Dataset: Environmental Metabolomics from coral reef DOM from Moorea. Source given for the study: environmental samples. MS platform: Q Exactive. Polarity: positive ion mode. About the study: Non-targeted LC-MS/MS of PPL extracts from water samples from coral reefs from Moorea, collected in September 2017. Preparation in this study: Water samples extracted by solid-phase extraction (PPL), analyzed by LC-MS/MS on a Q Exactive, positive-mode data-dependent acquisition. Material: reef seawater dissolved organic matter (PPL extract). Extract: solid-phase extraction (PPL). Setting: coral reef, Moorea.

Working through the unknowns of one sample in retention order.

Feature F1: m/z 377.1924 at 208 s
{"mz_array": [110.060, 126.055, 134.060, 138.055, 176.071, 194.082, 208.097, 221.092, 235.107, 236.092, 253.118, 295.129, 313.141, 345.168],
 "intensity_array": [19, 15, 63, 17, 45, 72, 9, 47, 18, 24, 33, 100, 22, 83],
 "ann": ["C6H8NO+", "C6H8NO2+", "C8H8NO+", "C7H8NO2+", "C10H10NO2+", "C10H12NO3+", "", "", "", "", "", "C14H19N2O5+", "", ""]}
Interpretation: Likely formula C16H28N2O8 ([M+H]+, ion C16H29N2O8+).

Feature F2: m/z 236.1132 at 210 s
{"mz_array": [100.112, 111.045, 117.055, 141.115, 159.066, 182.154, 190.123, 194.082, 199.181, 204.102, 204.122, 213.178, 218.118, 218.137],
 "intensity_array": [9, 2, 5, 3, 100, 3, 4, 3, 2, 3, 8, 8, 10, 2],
 "ann": ["", "", "C5H9O3+", "", "C7H11O4+", "", "", "", "", "", "", "", "", ""]}
Interpretation: [M+NH4]+ of C9H14O6; probably triacetin, CC(=O)OCC(COC(C)=O)OC(C)=O or a near isomer.
Structure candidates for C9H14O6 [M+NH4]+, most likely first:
  triacetin, CC(=O)OCC(COC(C)=O)OC(C)=O, p=39%
  [2-acetyloxy-2-(2-oxopropoxy)ethyl] acetate, CC(=O)COC(COC(C)=O)OC(C)=O, p=4%
  1,1-diacetyloxypropan-2-yl acetate, CC(=O)OC(C)C(OC(C)=O)OC(C)=O, p=4%
  not listed, p=53%

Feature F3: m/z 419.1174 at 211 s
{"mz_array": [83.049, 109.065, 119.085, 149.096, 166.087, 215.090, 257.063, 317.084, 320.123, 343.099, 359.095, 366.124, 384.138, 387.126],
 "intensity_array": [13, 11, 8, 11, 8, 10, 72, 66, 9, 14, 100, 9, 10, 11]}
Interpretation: Mass differences fit C2H4O2 to 359.095, C6H10O5 to 257.063. Small ions: 166.087 C9H12NO2+, 149.096 C10H13O+, 119.085 C9H11+, 109.065 C7H9O+, 83.049 C5H7O+. Formula: undetermined. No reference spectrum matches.

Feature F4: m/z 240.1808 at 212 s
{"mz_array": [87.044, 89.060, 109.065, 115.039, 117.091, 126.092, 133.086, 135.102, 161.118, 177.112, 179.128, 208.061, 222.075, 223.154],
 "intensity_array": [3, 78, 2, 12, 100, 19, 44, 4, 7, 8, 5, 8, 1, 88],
 "ann": ["", "C4H9O2+", "", "C5H7O3+", "C6H13O2+", "", "", "C6H15O3+", "C8H17O3+", "C8H17O4+", "C8H19O4+", "", "", "C10H23O5+"]}
Interpretation: Tentatively 3,6,9,12-Tetraoxatetradecan-1-ol, CCOCCOCCOCCOCCO (C10H22O5, [M+NH4]+). Class: Organooxygen compounds.
Structure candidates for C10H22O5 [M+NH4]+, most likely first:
  3,6,9,12-Tetraoxatetradecan-1-ol, CCOCCOCCOCCOCCO, p=68%
  not listed, p=32%

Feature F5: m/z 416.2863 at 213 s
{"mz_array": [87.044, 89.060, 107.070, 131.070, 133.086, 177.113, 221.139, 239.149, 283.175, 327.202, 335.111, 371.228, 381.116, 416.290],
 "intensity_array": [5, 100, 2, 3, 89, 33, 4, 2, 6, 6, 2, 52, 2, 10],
 "ann": ["C4H7O2+", "C4H9O2+", "", "", "C6H13O3+", "C8H17O4+", "C10H21O5+", "", "C12H27O7+", "C14H31O8+", "", "C16H35O9+", "", "C18H42NO9+ (precursor)"]}
Interpretation: Likely formula C18H38O9 ([M+NH4]+, ion C18H42NO9+). Class: Organooxygen compounds.
Structure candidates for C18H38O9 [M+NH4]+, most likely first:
  3,6,9,12,15,18,21,24-octaoxahexacosan-1-ol, CCOCCOCCOCCOCCOCCOCCOCCOCCO, p=41%
  not listed, p=59%

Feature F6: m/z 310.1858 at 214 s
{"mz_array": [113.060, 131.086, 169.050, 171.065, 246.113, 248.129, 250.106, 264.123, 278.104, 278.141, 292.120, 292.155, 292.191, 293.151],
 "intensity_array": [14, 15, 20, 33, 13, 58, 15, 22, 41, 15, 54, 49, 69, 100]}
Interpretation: Small ions: 131.086 C10H11+. Formula: undetermined. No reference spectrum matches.

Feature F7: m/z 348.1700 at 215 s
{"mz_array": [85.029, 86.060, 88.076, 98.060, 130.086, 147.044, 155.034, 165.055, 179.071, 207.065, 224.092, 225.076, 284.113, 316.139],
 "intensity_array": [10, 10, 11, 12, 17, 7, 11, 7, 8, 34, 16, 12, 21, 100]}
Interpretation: Probably not a sample metabolite as such: calcium adduct ion, CaC14H30NO6+.

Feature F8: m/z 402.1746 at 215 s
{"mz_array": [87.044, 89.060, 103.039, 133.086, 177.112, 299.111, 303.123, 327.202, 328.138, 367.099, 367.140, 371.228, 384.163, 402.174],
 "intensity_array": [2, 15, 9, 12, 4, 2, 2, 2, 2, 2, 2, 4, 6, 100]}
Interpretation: Mass differences fit H2O to 384.163. Small ions: 133.086 C6H13O3+, 103.039 C4H7O3+, 89.060 C4H9O2+, 87.044 C4H7O2+. Formula candidates: C16H29NNaO9+ (score 0.18, explains 58%). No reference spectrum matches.

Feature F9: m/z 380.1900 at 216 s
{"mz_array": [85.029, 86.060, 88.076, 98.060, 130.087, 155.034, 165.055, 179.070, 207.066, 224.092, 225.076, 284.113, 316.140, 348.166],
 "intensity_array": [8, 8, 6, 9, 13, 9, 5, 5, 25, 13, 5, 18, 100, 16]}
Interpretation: Small ions: 155.034 C7H7O4+, 130.087 C6H12NO2+, 98.060 C5H8NO+, 88.076 C4H10NO+, 86.060 C4H8NO+, 85.029 C4H5O2+. Formula: undetermined. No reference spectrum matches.

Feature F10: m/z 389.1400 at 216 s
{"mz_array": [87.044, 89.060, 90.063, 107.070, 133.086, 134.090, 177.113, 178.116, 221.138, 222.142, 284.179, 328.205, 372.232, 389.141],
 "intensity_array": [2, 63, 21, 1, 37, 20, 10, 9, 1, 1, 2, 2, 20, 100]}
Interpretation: Small ions: 133.086 C6H13O3+, 89.060 C4H9O2+. Formula: undetermined. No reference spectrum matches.

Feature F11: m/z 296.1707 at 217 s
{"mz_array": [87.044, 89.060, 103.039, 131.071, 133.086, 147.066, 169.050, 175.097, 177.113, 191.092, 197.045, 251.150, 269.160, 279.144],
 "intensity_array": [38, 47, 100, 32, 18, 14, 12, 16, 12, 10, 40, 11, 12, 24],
 "ann": ["C4H7O2+", "C4H9O2+", "C4H7O3+", "C6H11O3+", "C6H13O3+", "C6H11O4+", "", "C8H15O4+", "C8H17O4+", "C8H15O5+", "", "C11H23O6+", "C11H25O7+", "C12H23O7+"]}
Interpretation: Ion formula probably C12H26NO7+.
Structure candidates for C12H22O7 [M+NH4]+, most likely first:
  1,4,7,10,13,16-hexaoxacyclooctadecan-2-one, O=C1COCCOCCOCCOCCOCCO1, p=10%
  not listed, p=90%

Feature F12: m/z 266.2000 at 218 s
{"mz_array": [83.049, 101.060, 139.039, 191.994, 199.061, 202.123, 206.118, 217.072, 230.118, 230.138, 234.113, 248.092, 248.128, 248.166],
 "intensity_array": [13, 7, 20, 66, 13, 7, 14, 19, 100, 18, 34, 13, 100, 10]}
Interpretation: Formula: undetermined. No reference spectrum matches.

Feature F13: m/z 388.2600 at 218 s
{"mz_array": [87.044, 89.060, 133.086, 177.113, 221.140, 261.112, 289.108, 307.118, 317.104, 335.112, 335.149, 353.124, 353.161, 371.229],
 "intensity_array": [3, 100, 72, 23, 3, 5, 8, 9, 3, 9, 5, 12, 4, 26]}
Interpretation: Small ions: 133.086 C6H13O3+, 89.060 C4H9O2+. Formula: undetermined. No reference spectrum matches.

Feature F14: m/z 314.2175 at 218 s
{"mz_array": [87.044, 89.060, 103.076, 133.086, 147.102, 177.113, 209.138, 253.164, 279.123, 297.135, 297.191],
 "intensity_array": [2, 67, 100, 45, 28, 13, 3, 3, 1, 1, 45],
 "ann": ["", "C4H9O2+", "C5H11O2+", "C6H13O3+", "C7H15O3+", "", "", "", "", "", "C13H29O7+"]}
Interpretation: [M+NH4]+ of C13H28O7, probably hexaethylene glycol monomethyl ether, COCCOCCOCCOCCOCCOCCO. Class: Organooxygen compounds.
Structure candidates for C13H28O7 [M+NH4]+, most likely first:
  hexaethylene glycol monomethyl ether, COCCOCCOCCOCCOCCOCCO, p=80%
  not listed, p=20%

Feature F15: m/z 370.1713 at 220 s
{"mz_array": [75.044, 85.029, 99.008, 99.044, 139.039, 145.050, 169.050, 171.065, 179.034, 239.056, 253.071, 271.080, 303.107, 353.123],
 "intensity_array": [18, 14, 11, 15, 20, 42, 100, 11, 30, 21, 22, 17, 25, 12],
 "ann": ["C3H7O2+", "C4H5O2+", "C4H3O3+", "C5H7O2+", "C7H7O3+", "C6H9O4+", "C8H9O4+", "C8H11O4+", "C9H7O4+", "C11H11O6+", "C12H13O6+", "", "C13H19O8+", ""]}
Interpretation: Likely formula C14H24O10 ([M+NH4]+, ion C14H28NO10+).

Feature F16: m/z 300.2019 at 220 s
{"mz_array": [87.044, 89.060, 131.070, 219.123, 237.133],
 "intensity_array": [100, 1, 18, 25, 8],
 "ann": ["C4H7O2+", "", "C6H11O3+", "C10H19O5+", "C10H21O6+"]}
Interpretation: Tentatively Hexaethylene glycol, OCCOCCOCCOCCOCCOCCO (C12H26O7, [M+NH4]+).
Structure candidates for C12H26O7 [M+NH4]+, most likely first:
  Hexaethylene glycol, OCCOCCOCCOCCOCCOCCO, p=61%
  not listed, p=39%

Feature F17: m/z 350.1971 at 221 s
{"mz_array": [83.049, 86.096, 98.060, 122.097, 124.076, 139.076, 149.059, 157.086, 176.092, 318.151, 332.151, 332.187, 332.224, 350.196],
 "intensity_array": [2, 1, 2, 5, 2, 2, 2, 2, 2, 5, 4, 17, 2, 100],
 "ann": ["C5H7O+", "C5H12N+", "C5H8NO+", "C8H12N+", "C7H10NO+", "C8H11O2+", "C9H9O2+", "C8H13O3+", "C7H14NO4+", "", "", "C19H26NO4+", "", "C19H28NO5+ (precursor)"]}
Interpretation: Ion formula probably C19H28NO5+. This scan alone may not settle the call.

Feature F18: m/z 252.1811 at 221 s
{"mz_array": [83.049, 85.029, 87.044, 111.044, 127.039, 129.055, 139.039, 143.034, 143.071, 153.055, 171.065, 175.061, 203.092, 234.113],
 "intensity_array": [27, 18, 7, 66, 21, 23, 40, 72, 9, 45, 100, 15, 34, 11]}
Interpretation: Formula: undetermined. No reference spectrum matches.

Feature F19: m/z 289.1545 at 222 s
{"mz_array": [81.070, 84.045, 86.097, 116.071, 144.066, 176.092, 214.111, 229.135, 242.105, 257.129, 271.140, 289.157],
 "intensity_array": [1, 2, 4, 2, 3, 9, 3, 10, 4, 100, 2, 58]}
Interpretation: Mass differences fit CH4O to 257.129. Formula candidates: C16H21N2O3+ (score 0.79, explains 74%). The first would be C16H20N2O3 as [M+H]+. If C16H21N2O3+: main product ions: 257.129 C15H17N2O2+, 229.135 C14H17N2O+. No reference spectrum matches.

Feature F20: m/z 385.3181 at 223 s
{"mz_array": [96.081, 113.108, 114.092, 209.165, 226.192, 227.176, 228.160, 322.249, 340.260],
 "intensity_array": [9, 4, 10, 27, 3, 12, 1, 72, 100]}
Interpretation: Mass differences fit C2H7N to 340.260. Formula candidates: C20H41N4O3+ (score 0.68, explains 100%). The first would be C20H40N4O3 as [M+H]+. If C20H41N4O3+: assigned ions: 340.260 C18H34N3O3+, 322.249 C18H32N3O2+, 227.176 C12H23N2O2+, 209.165 C12H21N2O+, 114.092 C6H12NO+, 113.108 C6H13N2+, 96.081 C6H10N+. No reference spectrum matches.

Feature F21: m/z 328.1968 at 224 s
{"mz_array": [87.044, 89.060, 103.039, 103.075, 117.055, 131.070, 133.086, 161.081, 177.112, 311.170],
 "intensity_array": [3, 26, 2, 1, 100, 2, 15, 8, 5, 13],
 "ann": ["", "C4H9O2+", "", "", "C5H9O3+", "", "C6H13O3+", "C7H13O4+", "C8H17O4+", "C13H27O8+"]}
Interpretation: [M+NH4]+ of C13H26O8, probably COC(=O)COCCOCCOCCOCCOCCO. Class: Carboxylic acids and derivatives.
Structure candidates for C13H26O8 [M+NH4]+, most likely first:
  COC(=O)COCCOCCOCCOCCOCCO, p=73%
  not listed, p=27%

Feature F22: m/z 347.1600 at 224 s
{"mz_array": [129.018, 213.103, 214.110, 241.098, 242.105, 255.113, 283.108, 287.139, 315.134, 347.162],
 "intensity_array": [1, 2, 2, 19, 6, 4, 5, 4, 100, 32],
 "ann": ["", "", "", "C14H13N2O2+", "", "C15H15N2O2+", "C16H15N2O3+", "C16H19N2O3+", "C17H19N2O4+", "C18H23N2O5+ (precursor)"]}
Interpretation: Tentatively COc1cc(-c2nc3c(n2O)C(=O)CC(C)(C)C3)cc(OC)c1OC or a related isomer (C18H22N2O5, [M+H]+).

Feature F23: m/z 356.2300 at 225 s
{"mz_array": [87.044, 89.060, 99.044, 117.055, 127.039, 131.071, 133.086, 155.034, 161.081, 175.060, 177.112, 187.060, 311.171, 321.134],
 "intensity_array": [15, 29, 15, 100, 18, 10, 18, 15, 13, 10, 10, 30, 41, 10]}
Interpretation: Small ions: 155.034 C7H7O4+, 133.086 C6H13O3+, 131.071 C6H11O3+, 127.039 C6H7O3+, 117.055 C5H9O3+, 99.044 C5H7O2+, 89.060 C4H9O2+, 87.044 C4H7O2+. Formula: undetermined. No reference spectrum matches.

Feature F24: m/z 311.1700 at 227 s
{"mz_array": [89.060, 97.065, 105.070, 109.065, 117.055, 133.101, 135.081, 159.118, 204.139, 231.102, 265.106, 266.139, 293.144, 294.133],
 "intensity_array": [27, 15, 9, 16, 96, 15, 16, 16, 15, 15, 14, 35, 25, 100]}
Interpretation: Likely formula C13H26O8 ([M+H]+, ion C13H27O8+).

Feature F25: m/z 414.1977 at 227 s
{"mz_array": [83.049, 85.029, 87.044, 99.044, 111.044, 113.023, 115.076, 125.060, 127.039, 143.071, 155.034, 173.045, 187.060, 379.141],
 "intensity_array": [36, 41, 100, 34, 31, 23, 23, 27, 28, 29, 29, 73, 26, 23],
 "ann": ["C5H7O+", "C4H5O2+", "C4H7O2+", "C5H7O2+", "C6H7O2+", "C5H5O3+", "C6H11O2+", "C7H9O2+", "C6H7O3+", "C7H11O3+", "C7H7O4+", "C7H9O5+", "C8H11O5+", ""]}
Interpretation: Likely formula C16H28O11 ([M+NH4]+, ion C16H32NO11+). Class: Organooxygen compounds. This scan alone may not settle the call.

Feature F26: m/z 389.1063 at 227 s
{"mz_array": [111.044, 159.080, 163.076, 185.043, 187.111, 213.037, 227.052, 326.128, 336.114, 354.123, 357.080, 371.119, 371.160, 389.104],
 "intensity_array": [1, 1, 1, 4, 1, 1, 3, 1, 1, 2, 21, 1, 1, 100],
 "ann": ["C6H7O2+", "C11H11O+", "C10H11O2+", "C6H10NaO5+", "", "C7H10NaO6+", "C8H12NaO6+", "", "", "", "C13H18NaO10+", "", "", "C14H22NaO11+ (precursor)"]}
Interpretation: Likely formula C14H22O11 ([M+Na]+, ion C14H22NaO11+). Another ion of the same compound would help confirm this.

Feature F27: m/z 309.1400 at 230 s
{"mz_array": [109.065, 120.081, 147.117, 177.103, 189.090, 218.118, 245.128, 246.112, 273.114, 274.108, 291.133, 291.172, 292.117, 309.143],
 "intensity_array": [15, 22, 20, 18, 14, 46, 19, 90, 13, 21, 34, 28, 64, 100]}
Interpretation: Probably not a sample metabolite as such: calcium adduct ion, CaC10H27N3O3S+.

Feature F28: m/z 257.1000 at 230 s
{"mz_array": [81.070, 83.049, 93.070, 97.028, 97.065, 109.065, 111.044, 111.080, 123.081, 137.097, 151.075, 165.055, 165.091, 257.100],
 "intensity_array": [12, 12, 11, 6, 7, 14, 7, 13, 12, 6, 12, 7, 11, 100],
 "ann": ["C6H9+", "C5H7O+", "C7H9+", "C5H5O2+", "C6H9O+", "C7H9O+", "C6H7O2+", "C7H11O+", "C8H11O+", "C9H13O+", "C9H11O2+", "C9H9O3+", "C10H13O2+", "C10H18NaO6+ (precursor)"]}
Interpretation: Likely formula C10H18O6 ([M+Na]+, ion C10H18NaO6+). Another ion of the same compound would help confirm this.

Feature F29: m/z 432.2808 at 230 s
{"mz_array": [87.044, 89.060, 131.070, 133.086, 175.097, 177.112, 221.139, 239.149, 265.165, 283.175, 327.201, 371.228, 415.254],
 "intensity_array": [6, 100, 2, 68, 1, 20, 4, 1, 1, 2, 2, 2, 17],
 "ann": ["C4H7O2+", "C4H9O2+", "", "C6H13O3+", "", "C8H17O4+", "", "", "", "", "", "", "C18H39O10+"]}
Interpretation: [M+NH4]+ of C18H38O10, probably Nonaethylene glycol, OCCOCCOCCOCCOCCOCCOCCOCCOCCO. Class: Organooxygen compounds.
Structure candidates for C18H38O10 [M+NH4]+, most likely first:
  Nonaethylene glycol, OCCOCCOCCOCCOCCOCCOCCOCCOCCO, p=88%
  not listed, p=12%
